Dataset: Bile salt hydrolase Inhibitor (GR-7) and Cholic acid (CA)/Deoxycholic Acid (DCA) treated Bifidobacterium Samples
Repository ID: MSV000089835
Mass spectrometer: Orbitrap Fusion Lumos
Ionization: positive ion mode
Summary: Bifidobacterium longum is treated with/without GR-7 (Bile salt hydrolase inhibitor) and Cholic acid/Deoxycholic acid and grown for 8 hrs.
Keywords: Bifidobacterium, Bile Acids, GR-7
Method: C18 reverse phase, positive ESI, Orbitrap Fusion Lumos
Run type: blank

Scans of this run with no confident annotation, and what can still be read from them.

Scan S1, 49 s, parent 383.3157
69.958:29 71.049:41[C4H7O+] 81.070:100[C6H9+] 95.086:55[C7H11+] 107.085:31[C8H11+] 135.117:32[C10H15+] 155.879:29 164.055:31
Annotation: Tentatively the lipid MG 20:2 (C23H42O4, [M+H]+).

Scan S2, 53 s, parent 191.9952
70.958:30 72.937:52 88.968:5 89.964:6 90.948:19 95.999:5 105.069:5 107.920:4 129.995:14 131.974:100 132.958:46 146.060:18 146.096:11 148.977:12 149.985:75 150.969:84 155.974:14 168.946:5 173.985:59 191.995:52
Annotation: Reads as inorganic or metal-containing ion.

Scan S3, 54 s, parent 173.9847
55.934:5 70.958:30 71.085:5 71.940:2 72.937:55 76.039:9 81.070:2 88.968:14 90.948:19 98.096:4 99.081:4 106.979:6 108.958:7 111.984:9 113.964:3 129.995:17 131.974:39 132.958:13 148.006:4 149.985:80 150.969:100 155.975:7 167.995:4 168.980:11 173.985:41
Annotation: Reads as inorganic or metal-containing ion.

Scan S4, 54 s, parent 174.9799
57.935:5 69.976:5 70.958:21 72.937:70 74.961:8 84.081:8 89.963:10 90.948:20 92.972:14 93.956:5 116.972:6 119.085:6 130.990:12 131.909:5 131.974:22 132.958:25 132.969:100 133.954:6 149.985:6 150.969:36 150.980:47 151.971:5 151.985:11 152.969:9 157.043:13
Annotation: Reads as inorganic or metal-containing ion.

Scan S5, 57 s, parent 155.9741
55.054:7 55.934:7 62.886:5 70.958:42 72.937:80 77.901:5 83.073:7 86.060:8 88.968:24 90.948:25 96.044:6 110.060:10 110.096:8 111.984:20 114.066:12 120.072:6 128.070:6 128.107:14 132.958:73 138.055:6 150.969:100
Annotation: Reads as inorganic or metal-containing ion.

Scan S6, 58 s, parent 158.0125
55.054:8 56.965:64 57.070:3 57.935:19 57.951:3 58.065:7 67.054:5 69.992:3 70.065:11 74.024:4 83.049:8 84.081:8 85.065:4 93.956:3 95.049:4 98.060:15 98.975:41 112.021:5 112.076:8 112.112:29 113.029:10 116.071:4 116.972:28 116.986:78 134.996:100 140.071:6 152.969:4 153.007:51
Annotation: Reads as calcium adduct ion (CaC4H8NO3+).

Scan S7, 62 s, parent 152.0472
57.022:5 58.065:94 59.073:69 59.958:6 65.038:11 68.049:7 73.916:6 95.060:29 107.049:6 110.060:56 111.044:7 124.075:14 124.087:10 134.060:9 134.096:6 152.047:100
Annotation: Low-mass fragments fit 111.044 C6H7O2+, 107.049 C7H7O+, 68.049 C4H6N+, 58.065 C3H8N+.

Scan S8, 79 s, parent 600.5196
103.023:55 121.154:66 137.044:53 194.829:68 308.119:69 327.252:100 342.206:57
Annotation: Likely formula C35H66O6 ([M+NH4]+, ion C35H70NO6+). Some main peaks are unassigned, so the spectrum may be mixed.

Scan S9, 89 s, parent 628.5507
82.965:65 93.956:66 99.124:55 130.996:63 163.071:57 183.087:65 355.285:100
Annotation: Best ion formula, uncertain: C37H74NO6+. Some main peaks are unassigned, so the spectrum may be mixed.

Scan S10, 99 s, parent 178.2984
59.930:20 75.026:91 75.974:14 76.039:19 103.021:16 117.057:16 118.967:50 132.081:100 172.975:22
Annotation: No confident match or formula.

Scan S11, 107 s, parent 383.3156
71.085:40[C5H11+] 81.070:100[C6H9+] 91.988:35 95.085:42[C7H11+] 175.989:31 204.057:35 204.784:31 379.466:40
Annotation: Best ion formula, uncertain: C23H43O4+.

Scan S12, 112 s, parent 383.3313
71.049:3[C4H7O+] 72.971:3 81.070:15[C6H9+] 95.085:7[C7H11+] 166.100:4 220.920:3 262.707:3 365.119:4 383.331:100[C27H43O+ precursor]
Annotation: Best ion formula, uncertain: C27H43O+.
Chance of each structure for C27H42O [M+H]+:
46% 3,5-cholestadien-7-one, CC(C)CCCC(C)C1CCC2C3C(=O)C=C4C=CCCC4(C)C3CCC12C
54% not listed

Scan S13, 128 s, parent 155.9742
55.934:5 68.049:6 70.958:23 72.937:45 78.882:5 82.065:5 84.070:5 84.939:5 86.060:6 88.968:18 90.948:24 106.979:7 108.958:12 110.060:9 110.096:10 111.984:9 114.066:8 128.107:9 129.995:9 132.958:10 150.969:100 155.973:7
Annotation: Reads as inorganic or metal-containing ion.

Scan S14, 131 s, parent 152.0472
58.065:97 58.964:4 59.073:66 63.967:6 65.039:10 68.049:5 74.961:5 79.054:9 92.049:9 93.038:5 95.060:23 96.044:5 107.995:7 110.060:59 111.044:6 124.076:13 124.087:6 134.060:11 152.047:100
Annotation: Low-mass fragments fit 111.044 C6H7O2+, 79.054 C6H7+, 68.049 C4H6N+, 58.065 C3H8N+.

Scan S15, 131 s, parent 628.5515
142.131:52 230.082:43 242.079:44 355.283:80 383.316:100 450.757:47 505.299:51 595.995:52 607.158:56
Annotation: Likely formula C37H70O6 ([M+NH4]+, ion C37H74NO6+).

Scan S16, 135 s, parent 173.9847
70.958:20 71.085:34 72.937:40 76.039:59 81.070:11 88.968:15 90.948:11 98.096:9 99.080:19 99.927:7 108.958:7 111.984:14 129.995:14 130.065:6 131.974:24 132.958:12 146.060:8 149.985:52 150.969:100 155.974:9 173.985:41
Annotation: Reads as inorganic or metal-containing ion.

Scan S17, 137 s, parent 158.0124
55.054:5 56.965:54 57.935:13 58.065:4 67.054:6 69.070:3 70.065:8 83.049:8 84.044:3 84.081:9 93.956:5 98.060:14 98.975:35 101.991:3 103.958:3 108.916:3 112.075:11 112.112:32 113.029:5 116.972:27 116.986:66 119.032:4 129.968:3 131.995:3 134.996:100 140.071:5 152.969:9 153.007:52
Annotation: Reads as calcium adduct ion (CaC4H8NO3+).

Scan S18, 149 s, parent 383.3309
62.906:4 71.085:5[C5H11+] 81.070:14[C6H9+] 81.072:3 81.933:3 83.086:4[C6H11+] 86.105:4 93.070:5[C7H9+] 95.085:7[C7H11+] 109.101:5[C8H13+] 118.133:3 226.918:3 277.970:4 279.998:3 295.102:3 305.334:4 383.331:100[C27H43O+ precursor]
Annotation: Best ion formula, uncertain: C27H43O+.
Chance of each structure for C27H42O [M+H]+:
28% 3,5-cholestadien-7-one, CC(C)CCCC(C)C1CCC2C3C(=O)C=C4C=CCCC4(C)C3CCC12C
6% CC(C)CCCC(C)C1CCC2C3C(C=O)=C4C=CCCC4(C)C3CCC12C
3% CC(C)CCCC(C)C1CCC2C3CC=C4C(=O)C=CCC4(C)C3CCC12C
63% not listed

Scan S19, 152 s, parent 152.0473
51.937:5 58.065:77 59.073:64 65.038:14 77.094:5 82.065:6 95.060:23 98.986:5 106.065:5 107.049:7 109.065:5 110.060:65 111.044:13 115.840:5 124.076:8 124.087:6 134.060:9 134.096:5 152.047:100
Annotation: Low-mass fragments fit 111.044 C6H7O2+, 107.049 C7H7O+, 58.065 C3H8N+.
